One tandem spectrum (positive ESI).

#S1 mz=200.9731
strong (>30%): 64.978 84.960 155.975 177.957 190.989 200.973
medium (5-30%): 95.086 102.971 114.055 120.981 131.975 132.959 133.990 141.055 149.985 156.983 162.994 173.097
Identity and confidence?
Likely inorganic or metal-containing ion. This scan alone may not settle the call. (p = 0.76). Observed at 36 s.

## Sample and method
Method: laboratory 7
Run type: blank
Study: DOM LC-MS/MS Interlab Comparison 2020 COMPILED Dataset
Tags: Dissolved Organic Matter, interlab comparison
